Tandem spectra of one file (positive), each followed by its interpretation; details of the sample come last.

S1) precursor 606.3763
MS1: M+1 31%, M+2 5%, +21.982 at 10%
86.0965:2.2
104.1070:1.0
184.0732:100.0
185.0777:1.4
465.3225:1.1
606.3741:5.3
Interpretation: Tentatively the lipid PC 22:2;O (C30H56NO9P, [M+H]+). tR 3.2 min. Energy setting: 30.
Annotated peaks: 606.3741 C30H57NO9P+ precursor | 184.0732 C5H15NO4P+

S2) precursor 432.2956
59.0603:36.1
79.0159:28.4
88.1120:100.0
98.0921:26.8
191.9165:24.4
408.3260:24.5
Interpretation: Best ion formula, uncertain: C22H42NO7+. A better scan would help confirm this. Some main peaks are unassigned, so the spectrum may be mixed. The spectrum may be mixed. tR 3.1 min. Energy setting: 30.

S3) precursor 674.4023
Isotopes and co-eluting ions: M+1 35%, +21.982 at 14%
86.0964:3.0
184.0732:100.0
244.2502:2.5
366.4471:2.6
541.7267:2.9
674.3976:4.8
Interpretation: Best ion formula, uncertain: C34H61NO10P+. tR 3.2 min. Energy setting: 30.
Annotated peaks: 674.3976 C34H61NO10P+ precursor | 184.0732 C5H15NO4P+

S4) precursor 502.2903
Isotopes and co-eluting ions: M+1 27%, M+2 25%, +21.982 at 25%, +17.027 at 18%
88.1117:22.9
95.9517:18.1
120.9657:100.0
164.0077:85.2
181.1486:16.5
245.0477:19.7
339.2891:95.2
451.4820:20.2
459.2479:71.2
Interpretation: The ion is C23H46NNaO7P+. Class: Glycerophospholipids. tR 3.1 min. Energy setting: 30.
Annotated peaks: 459.2479 C21H41NaO7P+ loss of C2H5N | 339.2891 C21H39O3+ | 164.0077 C2H8NNaO4P+ | 88.1117 C5H14N+

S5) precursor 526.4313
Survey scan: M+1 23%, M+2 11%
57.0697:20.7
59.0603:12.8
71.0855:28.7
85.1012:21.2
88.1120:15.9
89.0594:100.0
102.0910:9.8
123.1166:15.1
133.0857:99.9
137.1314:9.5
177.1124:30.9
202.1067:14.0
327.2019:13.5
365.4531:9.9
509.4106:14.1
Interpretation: Tentatively CCCCCCCCCCCCCOCCOCCOCCOCCOCCOCCOCCO or a related isomer (C27H56O8, [M+NH4]+). Class: Organooxygen compounds. tR 3.2 min. Energy setting: 30.
Annotated peaks: 202.1067 C9H16NO4+ | 137.1314 C10H17+ | 123.1166 C9H15+ | 85.1012 C6H13+ | 71.0855 C5H11+ | 57.0697 C4H9+
Possible structures for C27H56O8 [M+NH4]+ (probability): 68% CCCCCCCCCCCCCOCCOCCOCCOCCOCCOCCOCCO | 4% CC(C)CCCCCCCCCCOCCOCCOCCOCCOCCOCCOCCO | 28% something else

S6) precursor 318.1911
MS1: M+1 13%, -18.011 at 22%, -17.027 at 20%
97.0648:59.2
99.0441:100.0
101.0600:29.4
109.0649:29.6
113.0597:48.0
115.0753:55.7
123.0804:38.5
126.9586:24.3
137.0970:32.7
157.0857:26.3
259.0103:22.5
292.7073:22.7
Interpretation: Ion C15H28NO6+, likely [M+NH4]+ of C15H24O6; structure open. tR 3.2 min. Energy setting: 30.
Annotated peaks: 157.0857 C8H13O3+ | 123.0804 C8H11O+ | 115.0753 C6H11O2+ | 113.0597 C6H9O2+ | 109.0649 C7H9O+ | 101.0600 C5H9O2+ | 99.0441 C5H7O2+ | 97.0648 C6H9O+

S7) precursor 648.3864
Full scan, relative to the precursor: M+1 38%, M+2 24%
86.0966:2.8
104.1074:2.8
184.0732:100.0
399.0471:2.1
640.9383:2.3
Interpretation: Tentatively the lipid PC 24:3;O2 (C32H58NO10P, [M+H]+). tR 3.2 min. Energy setting: 30.
Annotated peaks: 184.0732 C5H15NO4P+

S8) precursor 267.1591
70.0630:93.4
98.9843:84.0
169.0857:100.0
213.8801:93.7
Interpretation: The ion is C15H23O4+. A better scan would help confirm this. The spectrum may be mixed. tR 3.2 min. Energy setting: 30.

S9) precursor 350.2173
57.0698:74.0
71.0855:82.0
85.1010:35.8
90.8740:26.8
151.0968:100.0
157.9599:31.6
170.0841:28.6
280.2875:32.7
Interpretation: Best ion formula, uncertain: C16H32NO7+. The spectrum may be mixed. tR 3.2 min. Energy setting: 30.
Annotated peaks: 151.0968 C6H15O4+ | 85.1010 C6H13+ | 71.0855 C5H11+ | 57.0698 C4H9+

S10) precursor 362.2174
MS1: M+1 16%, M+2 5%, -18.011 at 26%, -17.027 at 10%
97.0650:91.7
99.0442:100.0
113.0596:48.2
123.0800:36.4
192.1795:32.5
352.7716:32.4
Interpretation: Best ion formula, uncertain: C17H32NO7+. tR 3.2 min. Energy setting: 30.
Annotated peaks: 123.0800 C8H11O+ | 113.0596 C6H9O2+ | 99.0442 C5H7O2+ | 97.0650 C6H9O+
Possible structures for C17H28O7 [M+NH4]+ (probability): 28% [6-oxo-6-(2-prop-2-enoyloxyethoxy)hexyl] 6-hydroxyhexanoate, C=CC(=O)OCCOC(=O)CCCCCOC(=O)CCCCCO | 72% something else

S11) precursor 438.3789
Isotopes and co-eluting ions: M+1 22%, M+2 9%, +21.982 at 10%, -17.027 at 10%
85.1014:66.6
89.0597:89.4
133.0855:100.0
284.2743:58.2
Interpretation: Ion C23H52NO6+, likely [M+NH4]+ of C23H48O6; structure open. Class: Organooxygen compounds. A better scan would help confirm this. tR 3.2 min. Energy setting: 30.
Annotated peaks: 85.1014 C6H13+
Possible structures for C23H48O6 [M+NH4]+ (probability): 30% 2-[2-[2-[2-(2-tridecoxyethoxy)ethoxy]ethoxy]ethoxy]ethanol, CCCCCCCCCCCCCOCCOCCOCCOCCOCCO | 70% something else

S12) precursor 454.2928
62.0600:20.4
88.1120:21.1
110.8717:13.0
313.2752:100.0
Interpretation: Best ion formula, uncertain: C21H45NO7P+. The spectrum may be mixed. tR 3.2 min. Energy setting: 30.

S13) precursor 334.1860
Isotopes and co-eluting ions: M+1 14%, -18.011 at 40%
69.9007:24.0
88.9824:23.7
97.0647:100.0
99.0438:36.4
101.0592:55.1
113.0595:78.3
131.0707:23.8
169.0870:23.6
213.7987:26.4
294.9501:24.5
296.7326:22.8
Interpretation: Ion C15H28NO7+, likely [M+NH4]+ of C15H24O7; structure open. tR 3.2 min. Energy setting: 30.
Annotated peaks: 131.0707 C6H11O3+ | 113.0595 C6H9O2+ | 101.0592 C5H9O2+ | 99.0438 C5H7O2+ | 97.0647 C6H9O+

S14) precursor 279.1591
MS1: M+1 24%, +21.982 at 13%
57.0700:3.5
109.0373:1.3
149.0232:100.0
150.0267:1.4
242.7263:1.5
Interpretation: Ion C16H23O4+, likely [M+H]+ of C16H22O4; structure open. Class: Benzene and substituted derivatives. tR 3.2 min. Energy setting: 30.
Annotated peaks: 149.0232 C8H5O3+
Possible structures for C16H22O4 [M+H]+ (probability): 32% Dibutyl phthalate, CCCCOC(=O)c1ccccc1C(=O)OCCCC | 6% Diisobutyl phthalate, CC(C)COC(=O)c1ccccc1C(=O)OCC(C)C | 3% Octyl hydrogen phthalate, CCCCCCCCOC(=O)c1ccccc1C(=O)O | 59% something else

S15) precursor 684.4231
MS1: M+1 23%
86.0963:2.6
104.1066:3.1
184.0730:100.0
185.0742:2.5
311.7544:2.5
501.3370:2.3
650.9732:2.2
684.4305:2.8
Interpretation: Ranked ion formulas (unconfirmed): C36H63NO9P+ (76% of fragment height). The first would be C36H62NO9P as [M+H]+. tR 3.2 min. Energy setting: 30.

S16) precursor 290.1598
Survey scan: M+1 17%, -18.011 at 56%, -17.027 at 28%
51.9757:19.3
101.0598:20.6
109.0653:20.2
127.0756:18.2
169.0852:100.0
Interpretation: Best ion formula, uncertain: C13H24NO6+. tR 3.2 min. Energy setting: 30.
Annotated peaks: 169.0852 C9H13O3+ | 127.0756 C7H11O2+ | 109.0653 C7H9O+ | 101.0598 C5H9O2+
Possible structures (probability): 9% diethyl 2-[(2S)-4-methyl-1-nitropentan-2-yl]propanedioate, CCOC(=O)C(C(=O)OCC)C(CC(C)C)C[N+](=O)[O-] as [M+H]+ | 5% 2-(2,5-diethyl-1,3-dioxan-5-yl)-3-methylbut-2-enedioic acid, CCC1OCC(CC)(C(C(=O)O)=C(C)C(=O)O)CO1 as [M+NH4]+ | 86% something else

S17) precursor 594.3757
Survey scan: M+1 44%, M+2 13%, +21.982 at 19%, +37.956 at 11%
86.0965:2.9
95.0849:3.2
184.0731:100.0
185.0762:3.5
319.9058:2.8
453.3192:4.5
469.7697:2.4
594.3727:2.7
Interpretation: Tentatively the lipid PC 21:1;O (C29H56NO9P, [M+H]+). tR 3.2 min. Energy setting: 30.
Annotated peaks: 594.3727 C29H57NO9P+ precursor | 453.3192 C26H45O6+ | 184.0731 C5H15NO4P+

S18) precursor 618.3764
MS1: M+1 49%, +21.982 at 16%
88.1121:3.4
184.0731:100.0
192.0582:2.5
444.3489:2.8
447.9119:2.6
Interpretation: Best ion formula, uncertain: C31H57NO9P+. Class: Glycerophospholipids. tR 3.2 min. Energy setting: 30.
Annotated peaks: 184.0731 C5H15NO4P+

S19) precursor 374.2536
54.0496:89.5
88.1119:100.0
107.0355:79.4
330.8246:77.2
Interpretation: Best ion formula, uncertain: C19H36NO6+. A better scan would help confirm this. The spectrum may be mixed. tR 3.2 min. Energy setting: 30.
Annotated peaks: 107.0355 C6H5NO+• | 88.1119 C5H14N+

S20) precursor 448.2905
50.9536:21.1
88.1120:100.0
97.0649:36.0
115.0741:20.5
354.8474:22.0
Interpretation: Small ions: 97.0649 C6H9O+, 88.1120 C5H14N+. The spectrum may be mixed. tR 3.2 min. Energy setting: 30.

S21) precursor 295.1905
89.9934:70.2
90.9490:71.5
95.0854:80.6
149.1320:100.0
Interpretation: Best ion formula, uncertain: C17H27O4+. The spectrum may be mixed. tR 3.2 min. Energy setting: 30.
Annotated peaks: 149.1320 C11H17+ | 95.0854 C7H11+
Possible structures for C17H26O4 [M+H]+ (probability): 9% CC(C(=O)O)C(C)C(=O)OC1(C)C2CC3CC(C2)CC1C3 | 3% (2-methyl-2-adamantyl) 3-acetyloxy-2-methylpropanoate, CC(=O)OCC(C)C(=O)OC1(C)C2CC3CC(C2)CC1C3 | 88% something else

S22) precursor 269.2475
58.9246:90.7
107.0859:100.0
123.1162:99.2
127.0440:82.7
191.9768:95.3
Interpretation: Best ion formula, uncertain: C17H33O2+. Some main peaks are unassigned, so the spectrum may be mixed. The spectrum may be mixed. tR 3.2 min. Energy setting: 30.

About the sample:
Source: Caenorhabditis elegans
Instrument: Thermo Orbitrap ID-X Tribrid
Material: whole worms (day 1 adults)
Medium: NGM plates with OP50, 51 mM NaCl
Genotype: osm-8(dr170) mutant
Method: positive mode lipidomics, C18
Time: day 1 adult
Sample metadata: sample source: C.Elegans tissue
Study: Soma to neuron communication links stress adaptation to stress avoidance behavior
